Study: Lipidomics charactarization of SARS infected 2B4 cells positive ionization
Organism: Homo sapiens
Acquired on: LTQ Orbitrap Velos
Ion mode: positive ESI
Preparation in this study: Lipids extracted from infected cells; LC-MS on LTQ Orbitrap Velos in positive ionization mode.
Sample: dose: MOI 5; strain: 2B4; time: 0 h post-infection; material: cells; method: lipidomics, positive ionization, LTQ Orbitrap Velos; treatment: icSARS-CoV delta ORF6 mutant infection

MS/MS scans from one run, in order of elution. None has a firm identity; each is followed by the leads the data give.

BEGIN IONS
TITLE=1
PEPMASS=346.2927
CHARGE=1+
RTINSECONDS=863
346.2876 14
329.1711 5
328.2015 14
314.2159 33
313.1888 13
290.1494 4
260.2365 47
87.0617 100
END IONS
Best ion formula, uncertain: C19H40NO4+. A better scan would help confirm this. Much of the strong signal is not assigned to this ion.

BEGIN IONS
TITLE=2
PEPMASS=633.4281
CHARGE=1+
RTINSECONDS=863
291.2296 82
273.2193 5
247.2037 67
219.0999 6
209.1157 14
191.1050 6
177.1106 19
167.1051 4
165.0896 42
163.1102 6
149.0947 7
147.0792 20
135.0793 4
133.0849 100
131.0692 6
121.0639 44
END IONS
Best ion formula, uncertain: C32H61N2O10+. Confidence 0.57.
Chance of each structure for C32H57NO10 [M+NH4]+: 0.18 CCCCCCCCCc1ccc(OCCOCCOCCOCCOCCOCCOCCOCCOC(N)=O)cc1 (in silico); 0.82 not listed
Assigned peaks: 291.2296: C19H31O2+; 273.2193: C19H29O+; 247.2037: C17H27O+; 219.0999: C13H15O3+; 209.1157: C12H17O3+; 191.1050: C12H15O2+; 177.1106: C8H17O4+; 167.1051: C10H15O2+; 165.0896: C10H13O2+; 163.1102: C11H15O+; 149.0947: C10H13O+; 147.0792: C10H11O+; 135.0793: C9H11O+; 133.0849: C6H13O3+; 131.0692: C6H11O3+; 121.0639: C8H9O+

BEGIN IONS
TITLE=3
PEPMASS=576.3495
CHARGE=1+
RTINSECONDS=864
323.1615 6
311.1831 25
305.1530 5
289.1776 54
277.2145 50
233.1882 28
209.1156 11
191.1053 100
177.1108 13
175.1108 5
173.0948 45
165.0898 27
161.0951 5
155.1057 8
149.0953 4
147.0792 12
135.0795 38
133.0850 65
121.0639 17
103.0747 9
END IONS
Candidate ion formulas, none certain: C32H50NO8+ 0.56. The first would be C32H46O8 as [M+NH4]+. Assuming C32H50NO8+: assigned ions: 311.1831 C17H27O5+, 289.1776 C18H25O3+, 277.2145 C18H29O2+, 233.1882 C16H25O+, 209.1156 C12H17O3+, 191.1053 C12H15O2+, 175.1108 C12H15O+, 173.0948 C12H13O+, 165.0898 C10H13O2+, 161.0951 C11H13O+, 155.1057 C9H15O2+, 149.0953 C10H13O+, 147.0792 C10H11O+, 135.0795 C9H11O+, 121.0639 C8H9O+, 103.0747 C5H11O2+. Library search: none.

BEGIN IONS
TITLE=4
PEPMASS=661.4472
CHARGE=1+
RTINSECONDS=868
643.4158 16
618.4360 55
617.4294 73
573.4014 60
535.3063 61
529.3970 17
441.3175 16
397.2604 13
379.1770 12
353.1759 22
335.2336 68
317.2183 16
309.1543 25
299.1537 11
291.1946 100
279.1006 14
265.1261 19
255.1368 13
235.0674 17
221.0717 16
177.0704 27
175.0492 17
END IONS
Best ion formula, uncertain: C35H65O11+. A better scan would help confirm this.

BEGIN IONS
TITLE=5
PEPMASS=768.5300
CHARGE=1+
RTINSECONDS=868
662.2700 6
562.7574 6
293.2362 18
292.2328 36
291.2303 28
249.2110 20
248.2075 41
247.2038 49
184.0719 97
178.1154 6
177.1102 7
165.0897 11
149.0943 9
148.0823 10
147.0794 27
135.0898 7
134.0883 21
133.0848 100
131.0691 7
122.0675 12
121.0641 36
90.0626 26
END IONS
Low-mass fragments fit 133.0848 C6H13O3+, 131.0691 C6H11O3+, 121.0641 C8H9O+. Often a marker: 133.0848 (polyethylene glycol unit); isomers are possible. Formula: undetermined. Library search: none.

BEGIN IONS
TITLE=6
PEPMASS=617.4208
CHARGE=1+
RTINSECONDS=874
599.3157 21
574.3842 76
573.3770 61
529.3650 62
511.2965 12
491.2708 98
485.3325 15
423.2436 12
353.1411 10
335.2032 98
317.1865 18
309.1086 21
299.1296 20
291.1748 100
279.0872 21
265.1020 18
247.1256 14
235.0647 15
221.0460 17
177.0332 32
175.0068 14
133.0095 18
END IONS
Composition C33H61O10+; not identified further. A better scan would help confirm this. Much of the strong signal is not assigned to this ion.

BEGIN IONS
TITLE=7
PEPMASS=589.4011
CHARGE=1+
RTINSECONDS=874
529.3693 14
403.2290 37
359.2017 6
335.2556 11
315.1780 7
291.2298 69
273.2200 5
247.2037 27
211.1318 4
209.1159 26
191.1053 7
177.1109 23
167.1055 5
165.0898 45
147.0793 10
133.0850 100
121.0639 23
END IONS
Likely formula C30H53NO9 ([M+NH4]+, ion C30H57N2O9+). Confidence 0.80.
Chance of each structure for C30H53NO9 [M+NH4]+: 0.11 CCCCCCCCCc1ccc(OCCOCCOCCOCCOCCOCCOCCOC(N)=O)cc1 (in silico); 0.89 not listed
Assigned peaks: 529.3693: C29H53O8+; 403.2290: C20H35O8+; 335.2556: C21H35O3+; 315.1780: C16H27O6+; 291.2298: C19H31O2+; 273.2200: C19H29O+; 247.2037: C17H27O+; 211.1318: C12H19O3+; 209.1159: C12H17O3+; 191.1053: C12H15O2+; 177.1109: C8H17O4+; 167.1055: C10H15O2+; 165.0898: C10H13O2+; 147.0793: C10H11O+; 133.0850: C6H13O3+; 121.0639: C8H9O+

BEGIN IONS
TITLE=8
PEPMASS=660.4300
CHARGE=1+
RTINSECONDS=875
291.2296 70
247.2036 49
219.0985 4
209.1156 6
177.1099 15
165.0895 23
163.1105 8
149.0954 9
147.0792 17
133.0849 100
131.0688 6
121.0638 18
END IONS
Low-mass fragments fit 163.1105 C11H15O+, 149.0954 C10H13O+, 133.0849 C6H13O3+, 121.0638 C8H9O+. Often a marker: 133.0849 (polyethylene glycol unit); isomers are possible. Formula: undetermined. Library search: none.

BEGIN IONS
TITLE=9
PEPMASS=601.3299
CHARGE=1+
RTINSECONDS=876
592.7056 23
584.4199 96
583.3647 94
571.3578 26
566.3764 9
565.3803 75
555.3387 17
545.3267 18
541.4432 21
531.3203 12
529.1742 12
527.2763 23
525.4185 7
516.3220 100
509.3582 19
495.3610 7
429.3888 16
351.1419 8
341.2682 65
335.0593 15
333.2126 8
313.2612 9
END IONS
Best ion formula, uncertain: C27H54O12P+. A better scan would help confirm this. Much of the strong signal is not assigned to this ion.

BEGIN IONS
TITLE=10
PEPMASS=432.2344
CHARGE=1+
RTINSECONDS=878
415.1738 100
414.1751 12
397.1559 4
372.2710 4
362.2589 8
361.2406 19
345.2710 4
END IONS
Best ion formula, uncertain: C24H34NO6+. A better scan would help confirm this. Much of the strong signal is not assigned to this ion.

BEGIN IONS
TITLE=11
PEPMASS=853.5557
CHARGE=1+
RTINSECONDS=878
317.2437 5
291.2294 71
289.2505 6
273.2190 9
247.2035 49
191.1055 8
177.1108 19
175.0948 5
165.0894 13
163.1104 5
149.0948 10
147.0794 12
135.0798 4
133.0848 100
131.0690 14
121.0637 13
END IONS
Low-mass fragments fit 149.0948 C10H13O+, 133.0848 C6H13O3+, 131.0690 C6H11O3+, 121.0637 C8H9O+. Often a marker: 133.0848 (polyethylene glycol unit); isomers are possible. Formula: undetermined. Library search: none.

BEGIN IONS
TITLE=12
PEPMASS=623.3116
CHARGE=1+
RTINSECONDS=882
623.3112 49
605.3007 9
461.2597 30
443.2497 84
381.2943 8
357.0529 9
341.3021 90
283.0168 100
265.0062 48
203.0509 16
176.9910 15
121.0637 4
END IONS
Probably LPI 18:0, C27H53O12P, as [M+Na]+. Confidence 0.74.
Assigned peaks: 623.3112: C27H53NaO12P+ (precursor); 605.3007: C27H51NaO11P+; 461.2597: C21H43NaO7P+; 443.2497: C21H41NaO6P+; 381.2943: C21H42NaO4+; 357.0529: C9H19NaO11P+; 341.3021: C21H41O3+; 283.0168: C6H13NaO9P+; 265.0062: C6H11NaO8P+; 203.0509: C6H12NaO6+; 176.9910: C3H7NaO5P+; 121.0637: C8H9O+

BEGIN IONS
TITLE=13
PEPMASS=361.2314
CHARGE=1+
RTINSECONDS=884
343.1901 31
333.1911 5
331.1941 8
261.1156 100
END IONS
Best ion formula, uncertain: C20H34NaO4+. This ion alone may not settle the call. Much of the strong signal is not assigned to this ion.

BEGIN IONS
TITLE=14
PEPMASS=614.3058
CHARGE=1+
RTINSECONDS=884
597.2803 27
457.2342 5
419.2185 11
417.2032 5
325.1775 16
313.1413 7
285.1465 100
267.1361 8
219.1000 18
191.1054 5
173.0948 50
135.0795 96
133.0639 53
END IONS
Tentatively CC(C)(c1ccc(OCC(O)COc2ccc(Cc3ccc(OCC4CO4)cc3)cc2)cc1)c1ccc(OCC2CO2)cc1 or a related isomer (C37H40O7, [M+NH4]+). Confidence 0.51.
Assigned peaks: 597.2803: C37H41O7+; 457.2342: C30H33O4+; 419.2185: C27H31O4+; 417.2032: C27H29O4+; 325.1775: C21H25O3+; 313.1413: C19H21O4+; 285.1465: C18H21O3+; 267.1361: C18H19O2+; 219.1000: C13H15O3+; 191.1054: C12H15O2+; 173.0948: C12H13O+; 135.0795: C9H11O+; 133.0639: C9H9O+

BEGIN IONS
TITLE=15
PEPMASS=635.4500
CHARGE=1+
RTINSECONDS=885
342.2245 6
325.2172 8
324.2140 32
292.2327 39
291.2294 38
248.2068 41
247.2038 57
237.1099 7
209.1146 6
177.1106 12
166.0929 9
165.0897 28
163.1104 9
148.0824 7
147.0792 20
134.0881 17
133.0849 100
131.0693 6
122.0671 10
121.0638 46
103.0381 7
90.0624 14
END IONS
Low-mass fragments fit 163.1104 C11H15O+, 133.0849 C6H13O3+, 131.0693 C6H11O3+, 121.0638 C8H9O+, 103.0381 C4H7O3+. Often a marker: 133.0849 (polyethylene glycol unit); isomers are possible. Formula: undetermined. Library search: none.

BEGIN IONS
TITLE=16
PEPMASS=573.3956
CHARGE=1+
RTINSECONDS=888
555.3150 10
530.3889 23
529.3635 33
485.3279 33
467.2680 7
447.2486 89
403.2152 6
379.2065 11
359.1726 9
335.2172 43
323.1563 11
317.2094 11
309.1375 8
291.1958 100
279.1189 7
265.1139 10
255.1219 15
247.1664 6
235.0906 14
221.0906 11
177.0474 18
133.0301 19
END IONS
Best ion formula, uncertain: C31H57O9+. A better scan would help confirm this. Much of the strong signal is not assigned to this ion.

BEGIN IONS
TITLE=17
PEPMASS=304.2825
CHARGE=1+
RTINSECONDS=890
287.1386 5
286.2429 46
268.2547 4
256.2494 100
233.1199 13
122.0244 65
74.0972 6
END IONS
Best ion formula, uncertain: C17H38NO3+. A better scan would help confirm this.

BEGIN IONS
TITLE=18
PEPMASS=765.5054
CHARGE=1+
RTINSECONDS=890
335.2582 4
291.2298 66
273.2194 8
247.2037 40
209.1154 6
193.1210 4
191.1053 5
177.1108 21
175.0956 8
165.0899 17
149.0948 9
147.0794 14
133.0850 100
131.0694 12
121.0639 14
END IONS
Best ion formula, uncertain: C38H73N2O13+. Confidence 0.56.
Assigned peaks: 291.2298: C19H31O2+; 273.2194: C19H29O+; 247.2037: C17H27O+; 209.1154: C12H17O3+; 193.1210: C12H17O2+; 191.1053: C12H15O2+; 177.1108: C8H17O4+; 175.0956: C8H15O4+; 165.0899: C10H13O2+; 149.0948: C10H13O+; 147.0794: C10H11O+; 133.0850: C6H13O3+; 131.0694: C6H11O3+; 121.0639: C8H9O+

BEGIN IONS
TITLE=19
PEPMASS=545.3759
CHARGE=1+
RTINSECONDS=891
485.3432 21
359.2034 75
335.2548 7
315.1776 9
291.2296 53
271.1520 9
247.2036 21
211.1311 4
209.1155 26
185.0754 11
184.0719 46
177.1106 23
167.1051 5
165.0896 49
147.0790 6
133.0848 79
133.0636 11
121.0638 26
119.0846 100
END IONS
Candidate ion formulas, none certain: C28H53N2O8+ 0.54. The first would be C28H49NO8 as [M+NH4]+. Assuming C28H53N2O8+: assigned ions: 485.3432 C27H49O7+, 359.2034 C18H31O7+, 335.2548 C21H35O3+, 315.1776 C16H27O6+, 291.2296 C19H31O2+, 271.1520 C14H23O5+, 247.2036 C17H27O+, 211.1311 C12H19O3+, 209.1155 C12H17O3+, 167.1051 C10H15O2+, 165.0896 C10H13O2+, 147.0790 C10H11O+, 133.0636 C9H9O+, 121.0638 C8H9O+, 119.0846 C9H11+. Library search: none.

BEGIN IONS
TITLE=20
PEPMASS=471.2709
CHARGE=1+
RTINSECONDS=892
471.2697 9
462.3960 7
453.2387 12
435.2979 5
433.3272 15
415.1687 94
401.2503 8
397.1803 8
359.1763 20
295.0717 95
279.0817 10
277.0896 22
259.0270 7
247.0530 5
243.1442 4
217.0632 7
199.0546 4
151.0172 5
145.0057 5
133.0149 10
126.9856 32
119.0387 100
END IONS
Best ion formula, uncertain: C28H39O6+. A better scan would help confirm this. Much of the strong signal is not assigned to this ion.

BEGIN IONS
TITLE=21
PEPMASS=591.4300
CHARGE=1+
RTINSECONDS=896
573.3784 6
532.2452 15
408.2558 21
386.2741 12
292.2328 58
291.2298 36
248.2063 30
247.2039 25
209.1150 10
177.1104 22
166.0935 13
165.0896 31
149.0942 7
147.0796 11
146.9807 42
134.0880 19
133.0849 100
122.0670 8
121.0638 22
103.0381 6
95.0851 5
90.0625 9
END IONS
Low-mass fragments fit 133.0849 C6H13O3+, 121.0638 C8H9O+, 103.0381 C4H7O3+, 95.0851 C7H11+. Often a marker: 133.0849 (polyethylene glycol unit); isomers are possible. Formula: undetermined. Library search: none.

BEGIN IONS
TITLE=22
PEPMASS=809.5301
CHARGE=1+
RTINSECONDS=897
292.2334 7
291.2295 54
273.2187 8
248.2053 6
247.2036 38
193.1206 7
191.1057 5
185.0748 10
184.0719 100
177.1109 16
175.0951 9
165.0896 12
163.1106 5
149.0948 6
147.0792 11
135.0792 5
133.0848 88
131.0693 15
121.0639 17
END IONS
Low-mass fragments fit 163.1106 C11H15O+, 149.0948 C10H13O+, 133.0848 C6H13O3+, 131.0693 C6H11O3+, 121.0639 C8H9O+. Often a marker: 133.0848 (polyethylene glycol unit); isomers are possible. Formula: undetermined. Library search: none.
